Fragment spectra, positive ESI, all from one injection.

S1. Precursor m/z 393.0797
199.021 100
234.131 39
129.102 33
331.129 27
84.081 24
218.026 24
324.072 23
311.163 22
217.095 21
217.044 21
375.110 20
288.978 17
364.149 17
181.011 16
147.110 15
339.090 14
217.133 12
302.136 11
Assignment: Fragments with one fitting formula: 129.102 C6H13N2O+, 84.081 C5H10N+. Possible markers: 84.081 (lysine or pipecolate immonium).

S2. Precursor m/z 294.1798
120.081 100 C8H10N+ (C7H14N2O3 lost)
147.112 91 C6H15N2O2+ (C9H9NO lost)
84.081 81 C5H10N+
130.086 64 C6H12NO2+ (C9H12N2O lost)
129.101 41 C6H13N2O+ (C9H11NO2 lost)
161.063 26
132.065 22 C5H10NO3+ (C10H14N2 lost)
133.068 21
77.006 12
132.079 12
117.072 10
215.029 9
58.066 9
251.081 8
160.910 7
232.128 7
191.088 6
157.099 6
Assignment: Tentatively phenylalanyllysine, NCCCCC(NC(=O)C(N)Cc1ccccc1)C(=O)O or a related isomer (C15H23N3O3, [M+H]+). Estimated probability 0.68.
Chance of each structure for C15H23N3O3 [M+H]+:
- phenylalanyllysine, NCCCCC(NC(=O)C(N)Cc1ccccc1)C(=O)O, p=0.68
- not listed, p=0.32

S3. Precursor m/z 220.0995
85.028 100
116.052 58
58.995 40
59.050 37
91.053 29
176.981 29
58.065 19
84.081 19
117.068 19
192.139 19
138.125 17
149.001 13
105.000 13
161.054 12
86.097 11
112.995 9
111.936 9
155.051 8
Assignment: Fragments with one fitting formula: 86.097 C5H12N+, 84.081 C5H10N+, 58.065 C3H8N+. Possible markers: 84.081 (lysine or pipecolate immonium).

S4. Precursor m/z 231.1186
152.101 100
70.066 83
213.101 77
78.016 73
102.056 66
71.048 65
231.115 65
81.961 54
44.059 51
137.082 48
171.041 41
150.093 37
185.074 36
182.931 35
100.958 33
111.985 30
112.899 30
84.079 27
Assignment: Unknown.

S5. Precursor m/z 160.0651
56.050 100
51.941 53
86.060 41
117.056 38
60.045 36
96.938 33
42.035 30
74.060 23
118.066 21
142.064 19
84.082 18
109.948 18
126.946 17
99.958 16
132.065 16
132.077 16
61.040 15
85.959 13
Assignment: Fragments with one fitting formula: 86.060 C4H8NO+.

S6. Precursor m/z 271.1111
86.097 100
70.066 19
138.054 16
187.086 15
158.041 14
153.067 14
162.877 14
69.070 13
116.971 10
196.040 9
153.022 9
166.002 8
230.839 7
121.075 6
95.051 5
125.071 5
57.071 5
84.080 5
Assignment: Fragments with one fitting formula: 125.071 C6H9N2O+, 69.070 C5H9+.

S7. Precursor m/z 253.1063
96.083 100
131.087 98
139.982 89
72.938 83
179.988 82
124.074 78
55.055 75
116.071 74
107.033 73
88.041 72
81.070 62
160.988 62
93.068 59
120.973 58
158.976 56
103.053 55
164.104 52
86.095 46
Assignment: Fragments with one fitting formula: 116.071 C5H10NO2+, 81.070 C6H9+.

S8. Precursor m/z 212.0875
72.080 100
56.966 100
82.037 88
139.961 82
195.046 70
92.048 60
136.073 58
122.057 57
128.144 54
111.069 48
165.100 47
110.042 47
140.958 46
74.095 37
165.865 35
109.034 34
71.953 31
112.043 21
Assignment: No confident match or formula.

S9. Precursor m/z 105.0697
77.039 100 C6H5+ (C2H4 lost)
51.024 59 C4H3+ (C4H6 lost)
60.987 12
103.054 11
45.036 9
53.038 6 C4H5+ (C4H4 lost)
105.068 5
60.081 4
62.984 4
58.995 4
71.952 4
56.051 4
84.999 4
43.985 4
61.999 3
79.056 2
Assignment: Tentative composition C8H9+. The call may need more than this one scan. Estimated probability 0.71.

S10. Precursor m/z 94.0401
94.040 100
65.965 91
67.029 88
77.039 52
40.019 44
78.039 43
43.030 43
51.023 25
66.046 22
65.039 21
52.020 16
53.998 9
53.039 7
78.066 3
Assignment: Tentative composition C4H4N3+. The call may need more than this one scan.

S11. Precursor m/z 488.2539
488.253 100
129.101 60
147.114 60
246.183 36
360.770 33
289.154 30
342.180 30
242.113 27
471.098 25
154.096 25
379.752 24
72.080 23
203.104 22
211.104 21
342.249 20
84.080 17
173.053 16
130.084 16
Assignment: Fragments with one fitting formula: 84.080 C5H10N+, 72.080 C4H10N+. Possible markers: 84.080 (lysine or pipecolate immonium).

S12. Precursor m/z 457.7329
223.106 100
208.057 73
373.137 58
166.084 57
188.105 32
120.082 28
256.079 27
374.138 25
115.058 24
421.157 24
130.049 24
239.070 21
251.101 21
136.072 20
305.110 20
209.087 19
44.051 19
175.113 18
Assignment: Not annotated.

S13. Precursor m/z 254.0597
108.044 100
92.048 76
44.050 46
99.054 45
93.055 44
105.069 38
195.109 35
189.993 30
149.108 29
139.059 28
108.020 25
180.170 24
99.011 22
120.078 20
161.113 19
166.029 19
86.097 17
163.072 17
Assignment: C10H12N3O3S+; most likely C10H11N3O3S as [M+H]+. No structure assigned.

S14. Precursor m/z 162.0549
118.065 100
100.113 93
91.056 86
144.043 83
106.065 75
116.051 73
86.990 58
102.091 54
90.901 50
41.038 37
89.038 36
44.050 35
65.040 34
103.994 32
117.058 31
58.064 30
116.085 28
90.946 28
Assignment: C9H8NO2+; most likely C9H7NO2 as [M+H]+. No structure assigned.

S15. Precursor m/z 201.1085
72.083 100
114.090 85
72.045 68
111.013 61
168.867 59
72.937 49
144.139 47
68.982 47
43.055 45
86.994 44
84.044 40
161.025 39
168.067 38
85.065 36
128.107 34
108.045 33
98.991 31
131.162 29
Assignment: Unknown.

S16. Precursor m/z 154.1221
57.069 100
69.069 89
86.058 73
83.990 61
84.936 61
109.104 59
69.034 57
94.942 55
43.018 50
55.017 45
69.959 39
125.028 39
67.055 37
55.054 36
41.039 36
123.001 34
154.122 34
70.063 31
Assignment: Fragments with one fitting formula: 57.069 C4H9+, 55.054 C4H7+, 55.017 C3H3O+, 43.018 C2H3O+, 41.039 C3H5+.

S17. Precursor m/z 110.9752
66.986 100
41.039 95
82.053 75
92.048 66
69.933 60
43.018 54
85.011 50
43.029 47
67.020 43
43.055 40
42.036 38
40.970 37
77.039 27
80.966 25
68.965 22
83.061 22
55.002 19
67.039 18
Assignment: Neutral losses: C2H2O to 68.965, CO2 to 66.986.

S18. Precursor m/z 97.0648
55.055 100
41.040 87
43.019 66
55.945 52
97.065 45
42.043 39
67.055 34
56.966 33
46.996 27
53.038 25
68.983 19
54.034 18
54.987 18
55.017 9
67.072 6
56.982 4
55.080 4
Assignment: Tentative composition C6H9O+.

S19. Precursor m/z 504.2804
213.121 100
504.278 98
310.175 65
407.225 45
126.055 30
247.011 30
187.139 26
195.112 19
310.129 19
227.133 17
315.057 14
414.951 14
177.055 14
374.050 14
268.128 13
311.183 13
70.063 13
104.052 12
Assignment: Fragments with one fitting formula: 126.055 C6H8NO2+.

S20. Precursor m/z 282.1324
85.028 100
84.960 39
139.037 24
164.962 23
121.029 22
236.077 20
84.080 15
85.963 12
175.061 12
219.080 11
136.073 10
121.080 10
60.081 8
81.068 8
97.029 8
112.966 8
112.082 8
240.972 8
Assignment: Fragments with one fitting formula: 97.029 C5H5O2+, 85.028 C4H5O2+, 84.080 C5H10N+, 60.081 C3H10N+. Possible markers: 85.028 (the acylcarnitine marker).

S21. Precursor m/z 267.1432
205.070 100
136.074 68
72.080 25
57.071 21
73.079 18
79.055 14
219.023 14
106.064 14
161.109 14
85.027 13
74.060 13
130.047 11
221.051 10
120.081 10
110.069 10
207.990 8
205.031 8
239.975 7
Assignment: Fragments with one fitting formula: 106.064 C7H8N+, 74.060 C3H8NO+.

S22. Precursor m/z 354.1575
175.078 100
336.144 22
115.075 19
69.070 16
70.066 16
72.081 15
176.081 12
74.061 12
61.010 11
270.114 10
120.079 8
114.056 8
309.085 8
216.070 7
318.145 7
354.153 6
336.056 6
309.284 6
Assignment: Fragments with one fitting formula: 72.081 C4H10N+, 69.070 C5H9+.

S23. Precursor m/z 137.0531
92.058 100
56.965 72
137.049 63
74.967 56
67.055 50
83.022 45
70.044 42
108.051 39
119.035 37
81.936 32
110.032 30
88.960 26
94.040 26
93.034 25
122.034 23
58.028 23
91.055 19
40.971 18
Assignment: Neutral losses: 3 H2O to 83.022.

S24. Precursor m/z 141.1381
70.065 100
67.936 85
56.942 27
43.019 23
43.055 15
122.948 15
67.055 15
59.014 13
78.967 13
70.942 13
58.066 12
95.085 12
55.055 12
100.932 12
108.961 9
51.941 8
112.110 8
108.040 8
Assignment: Tentative composition C8H17N2+. The call may need more than this one scan. Much of the strong signal is not assigned to this ion.

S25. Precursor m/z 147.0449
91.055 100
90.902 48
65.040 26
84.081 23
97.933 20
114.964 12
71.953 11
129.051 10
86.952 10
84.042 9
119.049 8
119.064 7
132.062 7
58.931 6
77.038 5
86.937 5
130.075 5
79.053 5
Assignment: Fragments with one fitting formula: 119.049 C8H7O+, 84.081 C5H10N+, 77.038 C6H5+. Possible markers: 84.081 (lysine or pipecolate immonium).

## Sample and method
Organism or sample type: Homo sapiens
MS platform: 6545 Q-TOF LC/MS
Project: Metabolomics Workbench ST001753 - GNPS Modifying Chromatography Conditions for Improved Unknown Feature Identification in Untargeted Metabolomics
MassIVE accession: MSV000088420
